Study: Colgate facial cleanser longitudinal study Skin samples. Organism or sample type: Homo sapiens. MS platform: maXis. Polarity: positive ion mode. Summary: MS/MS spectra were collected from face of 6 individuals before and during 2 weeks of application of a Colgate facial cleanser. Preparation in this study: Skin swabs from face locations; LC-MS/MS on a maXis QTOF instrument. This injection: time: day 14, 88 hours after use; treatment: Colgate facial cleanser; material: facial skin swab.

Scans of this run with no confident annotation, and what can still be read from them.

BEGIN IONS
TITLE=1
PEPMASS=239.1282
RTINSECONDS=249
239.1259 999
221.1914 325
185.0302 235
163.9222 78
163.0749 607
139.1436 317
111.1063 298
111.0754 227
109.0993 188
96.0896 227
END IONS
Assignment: Composition C13H19O4+; not identified further. This scan alone may not settle the call. Some main peaks are unassigned, so the spectrum may be mixed.

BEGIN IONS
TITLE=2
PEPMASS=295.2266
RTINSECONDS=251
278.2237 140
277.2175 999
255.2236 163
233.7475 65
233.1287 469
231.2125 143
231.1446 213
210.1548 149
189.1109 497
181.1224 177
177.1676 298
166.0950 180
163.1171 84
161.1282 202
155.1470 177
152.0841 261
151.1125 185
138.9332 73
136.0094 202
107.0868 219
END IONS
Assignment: Composition C18H31O3+; not identified further.

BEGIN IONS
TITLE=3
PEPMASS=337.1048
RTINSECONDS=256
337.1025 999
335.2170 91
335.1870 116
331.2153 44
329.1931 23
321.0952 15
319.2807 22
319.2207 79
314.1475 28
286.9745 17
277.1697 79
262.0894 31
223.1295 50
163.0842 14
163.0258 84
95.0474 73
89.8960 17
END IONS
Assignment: Best ion formula, uncertain: C18H18NaO5+. Another ion of the same compound would help confirm this.

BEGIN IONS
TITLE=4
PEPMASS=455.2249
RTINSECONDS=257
455.2256 999 C21H36NaO9+ (precursor)
453.2086 14
450.4799 16
437.3001 23
413.2562 20
411.2814 14
401.1653 21
393.2908 24
389.2676 16
383.2724 19
334.1997 17
331.2213 19 C19H32NaO3+
313.1661 18 C16H25O6+
293.1757 18 C17H25O4+
288.2492 33
287.1973 46 C17H28NaO2+
281.1485 26
273.1011 23
267.1150 47
245.1333 26 C19H17+
241.1366 15
240.1283 42
239.1885 26
239.1248 337 C11H20NaO4+
211.0907 52
190.1151 15
153.0232 29
109.0677 25
END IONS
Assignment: Best ion formula, uncertain: C21H36NaO9+.

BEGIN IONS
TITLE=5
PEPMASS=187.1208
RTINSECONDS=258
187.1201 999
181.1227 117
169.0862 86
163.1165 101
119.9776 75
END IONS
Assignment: Best ion formula, uncertain: C10H16N2Na+. Another ion of the same compound would help confirm this.

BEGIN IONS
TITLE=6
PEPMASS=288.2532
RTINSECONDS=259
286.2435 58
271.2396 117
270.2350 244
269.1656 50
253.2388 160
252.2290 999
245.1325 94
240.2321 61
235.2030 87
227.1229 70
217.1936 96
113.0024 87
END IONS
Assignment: Composition C16H34NO3+; not identified further. This scan alone may not settle the call.

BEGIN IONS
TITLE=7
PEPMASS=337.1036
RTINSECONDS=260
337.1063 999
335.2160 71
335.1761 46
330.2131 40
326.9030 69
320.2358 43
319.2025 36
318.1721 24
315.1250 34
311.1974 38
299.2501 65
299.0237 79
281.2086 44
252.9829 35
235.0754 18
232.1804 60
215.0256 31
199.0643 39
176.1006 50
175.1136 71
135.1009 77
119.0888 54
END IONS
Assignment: Best ion formula, uncertain: C18H18NaO5+. Another ion of the same compound would help confirm this.

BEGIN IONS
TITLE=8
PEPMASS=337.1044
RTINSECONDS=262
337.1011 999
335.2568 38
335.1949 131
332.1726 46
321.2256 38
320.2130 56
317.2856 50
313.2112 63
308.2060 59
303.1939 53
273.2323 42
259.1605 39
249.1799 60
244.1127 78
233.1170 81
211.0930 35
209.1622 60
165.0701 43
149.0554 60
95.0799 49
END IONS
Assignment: Best ion formula, uncertain: C18H18NaO5+. Another ion of the same compound would help confirm this.
